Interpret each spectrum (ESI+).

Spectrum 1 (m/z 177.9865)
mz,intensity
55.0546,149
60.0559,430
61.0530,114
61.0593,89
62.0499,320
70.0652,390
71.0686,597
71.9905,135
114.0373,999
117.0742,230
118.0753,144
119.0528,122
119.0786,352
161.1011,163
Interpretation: No annotation. Elutes at 9.4 min. Energy setting: 30.

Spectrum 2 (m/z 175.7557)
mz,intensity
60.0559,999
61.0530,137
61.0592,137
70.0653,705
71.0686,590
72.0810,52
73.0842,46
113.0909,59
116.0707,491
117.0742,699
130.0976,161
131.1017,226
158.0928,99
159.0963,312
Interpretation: Not annotated. The spectrum may be mixed. Elutes at 9.4 min. Energy setting: 30.

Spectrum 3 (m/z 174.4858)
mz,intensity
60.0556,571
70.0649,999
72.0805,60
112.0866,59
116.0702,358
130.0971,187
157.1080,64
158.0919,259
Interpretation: Unassigned. Elutes at 9.4 min. Energy setting: 30.

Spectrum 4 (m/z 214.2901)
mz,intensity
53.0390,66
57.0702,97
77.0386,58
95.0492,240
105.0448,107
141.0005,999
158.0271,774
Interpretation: No confident match or formula. The spectrum may be mixed. Elutes at 9.4 min. Energy setting: 30.

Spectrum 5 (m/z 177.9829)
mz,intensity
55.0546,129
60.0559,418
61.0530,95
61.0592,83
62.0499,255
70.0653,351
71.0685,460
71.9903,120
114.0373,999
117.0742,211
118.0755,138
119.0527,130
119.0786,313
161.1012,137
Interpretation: No confident match or formula. Elutes at 9.4 min. Energy setting: 30.

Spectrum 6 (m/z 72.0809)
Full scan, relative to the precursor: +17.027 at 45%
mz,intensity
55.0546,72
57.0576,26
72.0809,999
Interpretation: Ion formula C4H10N+; adduct and structure open. Possibly formed in the source. Elutes at 9.4 min. Energy setting: 30.
Fragment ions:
- m/z 72.0809 precursor
- m/z 55.0546 C4H7+ loss of NH3

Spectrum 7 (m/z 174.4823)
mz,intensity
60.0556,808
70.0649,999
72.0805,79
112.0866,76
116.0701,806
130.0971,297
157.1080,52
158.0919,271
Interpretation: Not annotated. Elutes at 9.4 min. Energy setting: 30.

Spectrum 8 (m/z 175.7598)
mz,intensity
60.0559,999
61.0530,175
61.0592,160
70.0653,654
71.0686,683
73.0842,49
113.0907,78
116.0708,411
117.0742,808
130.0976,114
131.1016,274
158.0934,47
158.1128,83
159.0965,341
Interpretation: Not annotated. The spectrum may be mixed. Elutes at 9.4 min. Energy setting: 30.

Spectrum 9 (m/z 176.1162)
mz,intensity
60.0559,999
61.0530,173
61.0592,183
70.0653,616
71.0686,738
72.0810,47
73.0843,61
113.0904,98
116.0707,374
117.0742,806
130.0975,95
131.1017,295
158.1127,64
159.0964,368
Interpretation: Low-mass fragments fit 130.0975 C5H12N3O+, 116.0707 C5H10NO2+, 70.0653 C4H8N+. The spectrum may be mixed. Elutes at 9.4 min. Energy setting: 30.

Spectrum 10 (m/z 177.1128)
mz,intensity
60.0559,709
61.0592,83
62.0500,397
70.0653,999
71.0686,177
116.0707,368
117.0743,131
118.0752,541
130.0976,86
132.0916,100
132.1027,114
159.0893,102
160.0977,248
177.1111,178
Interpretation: Low-mass fragments fit 130.0976 C5H12N3O+, 116.0707 C5H10NO2+, 70.0653 C4H8N+. The spectrum may be mixed. Elutes at 9.5 min. Energy setting: 30.

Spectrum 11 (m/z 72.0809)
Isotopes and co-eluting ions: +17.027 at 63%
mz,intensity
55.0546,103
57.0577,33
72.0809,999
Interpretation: Ion formula C4H10N+; adduct and structure open. Possibly formed in the source. Elutes at 9.5 min. Energy setting: 30.
Fragment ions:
- m/z 72.0809 precursor
- m/z 55.0546 C4H7+ loss of NH3

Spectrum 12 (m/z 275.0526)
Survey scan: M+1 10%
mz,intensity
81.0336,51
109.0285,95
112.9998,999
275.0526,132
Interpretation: [M+H]+ of C7H15O9P; best candidate, uncertain: COP(=O)(O)OC1C(O)C(O)C(O)C(O)C1O. Elutes at 9.5 min. Energy setting: 30.
Candidates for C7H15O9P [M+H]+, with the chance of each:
- COP(=O)(O)OC1C(O)C(O)C(O)C(O)C1O, p=0.66
- not listed, p=0.34
Fragment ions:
- m/z 275.0526 precursor
- m/z 112.9998 CH6O4P+ loss of C6H10O5
- m/z 109.0285 C6H5O2+ loss of CH11O7P
- m/z 81.0336 C5H5O+ loss of C2H11O8P

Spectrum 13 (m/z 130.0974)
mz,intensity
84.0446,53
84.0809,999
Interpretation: Ion formula C5H12N3O+; adduct and structure open. Possibly formed in the source. The spectrum may be mixed. Elutes at 9.5 min. Energy setting: 30.

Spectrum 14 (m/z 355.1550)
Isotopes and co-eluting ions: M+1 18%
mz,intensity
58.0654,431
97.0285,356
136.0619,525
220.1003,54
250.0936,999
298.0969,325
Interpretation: [M]+ of C14H23N6O3S, probably S-Adenosylmethioninamine, C[S+](CCCN)CC1OC(n2cnc3c(N)ncnc32)C(O)C1O. Elutes at 9.5 min. Energy setting: 30.
Candidates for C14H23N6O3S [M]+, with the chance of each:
- S-Adenosylmethioninamine, C[S+](CCCN)CC1OC(n2cnc3c(N)ncnc32)C(O)C1O, p=0.82
- not listed, p=0.18
Fragment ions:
- m/z 298.0969 C11H16N5O3S+ loss of C3H7N
- m/z 250.0936 C10H12N5O3+ (piece *CC1OC(n2cnc3c(N)ncnc32)C(O)C1O)
- m/z 220.1003 C9H18NO3S+ loss of C5H5N5
- m/z 136.0619 C5H6N5+ protonated adenine
- m/z 97.0285 C5H5O2+
- m/z 58.0654 C3H8N+

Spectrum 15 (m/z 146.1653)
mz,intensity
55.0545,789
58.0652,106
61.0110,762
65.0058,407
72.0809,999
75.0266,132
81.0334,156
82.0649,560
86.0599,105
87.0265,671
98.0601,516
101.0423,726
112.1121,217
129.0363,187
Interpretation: Likely spermidine, NCCCCNCCCN or a close isomer (C7H19N3, [M+H]+). Much of the strong signal is not assigned to this ion. The spectrum may be mixed. Elutes at 9.5 min. Energy setting: 30.

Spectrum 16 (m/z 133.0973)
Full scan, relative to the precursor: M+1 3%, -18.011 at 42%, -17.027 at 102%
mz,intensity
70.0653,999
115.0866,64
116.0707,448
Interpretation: [M+H]+ of C5H12N2O2, probably Ornithine, NCCCC(N)C(=O)O. Elutes at 9.5 min. Energy setting: 30.
Candidates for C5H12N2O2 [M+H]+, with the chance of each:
- Ornithine, NCCCC(N)C(=O)O, p=0.83
- not listed, p=0.17
Fragment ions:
- m/z 116.0707 C5H10NO2+ loss of NH3
- m/z 115.0866 C5H11N2O+ loss of H2O
- m/z 70.0653 C4H8N+ loss of CH5NO2

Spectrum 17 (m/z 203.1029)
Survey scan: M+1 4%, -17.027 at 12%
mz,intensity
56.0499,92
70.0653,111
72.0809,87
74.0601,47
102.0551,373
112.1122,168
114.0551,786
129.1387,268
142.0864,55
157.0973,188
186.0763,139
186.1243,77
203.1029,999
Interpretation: [M+H]+ of C8H14N2O4; best candidate, uncertain: 1-(3-amino-3-carboxypropyl)azetidine-2-carboxylic acid, NC(CCN1CCC1C(=O)O)C(=O)O. Elutes at 9.5 min. Energy setting: 30.
Candidates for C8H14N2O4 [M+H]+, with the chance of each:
- 1-(3-amino-3-carboxypropyl)azetidine-2-carboxylic acid, NC(CCN1CCC1C(=O)O)C(=O)O, p=0.53
- not listed, p=0.47
Fragment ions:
- m/z 203.1029 precursor
- m/z 186.0763 C8H12NO4+ loss of NH3
- m/z 157.0973 C7H13N2O2+ loss of CH2O2
- m/z 142.0864 C7H12NO2+ loss of CH3NO2
- m/z 114.0551 C5H8NO2+ loss of C3H7NO2
- m/z 112.1122 C7H14N+ loss of CHNO4
- m/z 102.0551 C4H8NO2+ loss of C4H7NO2
- m/z 74.0601 C3H8NO+ loss of C5H7NO3
- m/z 72.0809 C4H10N+ loss of C4H5NO4
- m/z 70.0653 C4H8N+ loss of C4H7NO4
- m/z 56.0499 C3H6N+ loss of C5H9NO4

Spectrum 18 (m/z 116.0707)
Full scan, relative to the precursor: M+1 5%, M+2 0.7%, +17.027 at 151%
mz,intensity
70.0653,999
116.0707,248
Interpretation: Ion formula C5H10NO2+; adduct and structure open. Class: Carboxylic acids and derivatives. Possibly formed in the source. Elutes at 9.6 min. Energy setting: 30.
Fragment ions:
- m/z 116.0707 precursor
- m/z 70.0653 C4H8N+ loss of CH2O2

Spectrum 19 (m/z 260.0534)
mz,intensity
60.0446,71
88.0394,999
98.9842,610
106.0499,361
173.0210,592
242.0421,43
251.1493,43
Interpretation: [M+H]+ of C6H14NO8P, probably glycero-3-phosphoserine, NC(COP(=O)(O)OCC(O)CO)C(=O)O. Class: Glycerophospholipids. Elutes at 9.6 min. Energy setting: 30.
Candidates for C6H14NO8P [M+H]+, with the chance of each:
- glycero-3-phosphoserine, NC(COP(=O)(O)OCC(O)CO)C(=O)O, p=0.75
- NC(COP(=O)(O)OC(CO)CO)C(=O)O, p=0.05
- not listed, p=0.20
Fragment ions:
- m/z 242.0421 C6H13NO7P+ loss of H2O
- m/z 173.0210 C3H10O6P+ loss of C3H5NO2
- m/z 106.0499 C3H8NO3+ loss of C3H7O5P
- m/z 98.9842 H4O4P+ loss of C6H11NO4
- m/z 88.0394 C3H6NO2+ loss of C3H9O6P
- m/z 60.0446 C2H6NO+

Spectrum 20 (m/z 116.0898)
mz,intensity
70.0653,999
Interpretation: Ion formula C5H11N2O+; adduct and structure open. The selected precursor is its M+1 isotope peak. The spectrum may be mixed. Elutes at 9.6 min. Energy setting: 30.

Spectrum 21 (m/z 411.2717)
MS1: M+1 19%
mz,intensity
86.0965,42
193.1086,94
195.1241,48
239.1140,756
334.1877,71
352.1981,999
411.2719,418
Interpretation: Best ion formula, uncertain: C19H35N6O4+. Elutes at 9.6 min. Energy setting: 30.
Fragment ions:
- m/z 411.2719 precursor
- m/z 352.1981 C16H26N5O4+ loss of C3H9N
- m/z 334.1877 C16H24N5O3+ loss of C3H11NO
- m/z 239.1140 C10H15N4O3+ loss of C9H20N2O
- m/z 195.1241 C9H15N4O+
- m/z 193.1086 C9H13N4O+
- m/z 86.0965 C5H12N+

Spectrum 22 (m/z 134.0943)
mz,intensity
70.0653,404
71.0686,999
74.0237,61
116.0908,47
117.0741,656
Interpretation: Best ion formula, uncertain: C7H13NNa+. Another ion of the same compound would help confirm this. Much of the strong signal is not assigned to this ion. The spectrum may be mixed. Elutes at 9.6 min. Energy setting: 30.

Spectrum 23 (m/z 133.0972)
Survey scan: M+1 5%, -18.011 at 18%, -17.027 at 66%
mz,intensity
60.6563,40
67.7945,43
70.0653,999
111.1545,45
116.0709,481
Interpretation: [M+H]+ of C5H12N2O2, probably Ornithine, NCCCC(N)C(=O)O. Elutes at 9.6 min. Energy setting: 30.
Candidates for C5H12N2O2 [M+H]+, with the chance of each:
- Ornithine, NCCCC(N)C(=O)O, p=0.83
- not listed, p=0.17
Fragment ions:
- m/z 116.0709 C5H10NO2+ loss of NH3
- m/z 70.0653 C4H8N+ loss of CH5NO2

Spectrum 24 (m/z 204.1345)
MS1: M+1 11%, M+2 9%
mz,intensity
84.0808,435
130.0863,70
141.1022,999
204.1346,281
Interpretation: [M+H]+ of C8H17N3O3; best candidate, uncertain: N(6)-glycyl-lysine, NCC(=O)NCCCCC(N)C(=O)O. Class: Carboxylic acids and derivatives. Elutes at 9.6 min. Energy setting: 30.
Candidates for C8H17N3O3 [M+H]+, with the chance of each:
- N(6)-glycyl-lysine, NCC(=O)NCCCCC(N)C(=O)O, p=0.51
- not listed, p=0.49
Fragment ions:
- m/z 204.1346 precursor
- m/z 141.1022 C7H13N2O+ loss of CH5NO2
- m/z 130.0863 C6H12NO2+ loss of C2H6N2O
- m/z 84.0808 C5H10N+ loss of C3H8N2O3

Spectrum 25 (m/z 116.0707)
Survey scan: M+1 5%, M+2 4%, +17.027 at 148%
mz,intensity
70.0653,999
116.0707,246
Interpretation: Ion formula C5H10NO2+; adduct and structure open. Another ion of the same compound would help confirm this. Elutes at 9.6 min. Energy setting: 30.
Fragment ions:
- m/z 116.0707 precursor
- m/z 70.0653 C4H8N+ loss of CH2O2

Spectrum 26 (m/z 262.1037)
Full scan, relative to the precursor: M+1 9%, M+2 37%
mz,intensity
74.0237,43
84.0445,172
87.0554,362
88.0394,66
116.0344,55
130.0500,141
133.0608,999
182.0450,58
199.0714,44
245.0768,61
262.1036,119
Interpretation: [M+H]+ of C9H15N3O6, probably gamma-Glutamylasparagine, NC(=O)CC(NC(=O)CCC(N)C(=O)O)C(=O)O. Elutes at 9.6 min. Energy setting: 30.
Candidates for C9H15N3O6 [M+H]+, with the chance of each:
- gamma-Glutamylasparagine, NC(=O)CC(NC(=O)CCC(N)C(=O)O)C(=O)O, p=0.72
- glu-asn, NC(=O)CC(NC(=O)C(N)CCC(=O)O)C(=O)O, p=0.03
- not listed, p=0.25
Fragment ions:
- m/z 262.1036 precursor
- m/z 245.0768 C9H13N2O6+ loss of NH3
- m/z 199.0714 C8H11N2O4+ loss of CH5NO2
- m/z 182.0450 C8H8NO4+ loss of CH8N2O2
- m/z 133.0608 C4H9N2O3+ (piece *NC(CC(N)=O)C(=O)O)
- m/z 130.0500 C5H8NO3+ (piece *C(=O)CCC(N)C(=O)O)
- m/z 116.0344 C4H6NO3+ (piece *C(CC(N)=O)C(=O)O)
- m/z 88.0394 C3H6NO2+ loss of C6H10N2O4
- m/z 87.0554 C3H7N2O+ loss of C6H9NO5
- m/z 84.0445 C4H6NO+ loss of C5H10N2O5
- m/z 74.0237 C2H4NO2+ loss of C7H12N2O4

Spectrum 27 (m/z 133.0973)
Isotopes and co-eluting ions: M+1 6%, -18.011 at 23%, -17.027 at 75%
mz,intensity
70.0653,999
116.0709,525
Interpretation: Likely formula C5H12N2O2 ([M+H]+, ion C5H13N2O2+). Elutes at 9.6 min. Energy setting: 30.
Candidates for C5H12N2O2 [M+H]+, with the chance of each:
- Ornithine, NCCCC(N)C(=O)O, p=0.30
- not listed, p=0.70
Fragment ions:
- m/z 116.0709 C5H10NO2+ loss of NH3
- m/z 70.0653 C4H8N+ loss of CH5NO2

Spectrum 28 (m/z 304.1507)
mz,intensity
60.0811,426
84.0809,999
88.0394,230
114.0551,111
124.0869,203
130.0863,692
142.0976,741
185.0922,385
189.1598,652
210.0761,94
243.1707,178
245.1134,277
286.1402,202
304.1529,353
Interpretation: [M+H]+ of C12H21N3O6; best candidate, uncertain: Nicotianamine, NC(CCNC(CCN1CCC1C(=O)O)C(=O)O)C(=O)O. The spectrum may be mixed. Elutes at 9.6 min. Energy setting: 30.
Candidates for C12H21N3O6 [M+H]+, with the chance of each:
- Nicotianamine, NC(CCNC(CCN1CCC1C(=O)O)C(=O)O)C(=O)O, p=0.59
- not listed, p=0.41
Fragment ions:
- m/z 304.1529 precursor
- m/z 286.1402 C12H20N3O5+ loss of H2O
- m/z 245.1134 C10H17N2O5+ loss of C2H5NO
- m/z 210.0761 C10H12NO4+ loss of C2H10N2O2
- m/z 189.1598 C9H21N2O2+ loss of C3HNO4
- m/z 185.0922 C8H13N2O3+ loss of C4H9NO3
- m/z 142.0976 C6H12N3O+ loss of C6H10O5
- m/z 130.0863 C6H12NO2+ loss of C6H10N2O4
- m/z 124.0869 C6H10N3+ loss of C6H12O6
- m/z 114.0551 C5H8NO2+ loss of C7H14N2O4
- m/z 88.0394 C3H6NO2+
- m/z 84.0809 C5H10N+
- m/z 60.0811 C3H10N+

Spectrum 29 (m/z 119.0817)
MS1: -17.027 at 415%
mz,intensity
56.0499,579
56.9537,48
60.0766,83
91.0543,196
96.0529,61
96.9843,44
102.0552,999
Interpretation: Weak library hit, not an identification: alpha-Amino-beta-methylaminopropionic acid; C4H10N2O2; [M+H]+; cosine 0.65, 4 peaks. Candidate ion formulas, none certain: C4H11N2O2+ (56% of fragment height). If right, neutral C4H10N2O2, [M+H]+. Assuming C4H11N2O2+: fragments: 102.0552 C4H8NO2+, 56.0499 C3H6N+. Mass differences fit NH3 to 102.0552. Elutes at 9.7 min. Energy setting: 30.

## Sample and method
Sample origin: Arabidopsis thaliana
MS platform: Thermo Q Exactive HF hybrid Orbitrap
Sample: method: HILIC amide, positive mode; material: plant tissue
Study: Arabidopsis Nit1 knockout metabolomics
Repository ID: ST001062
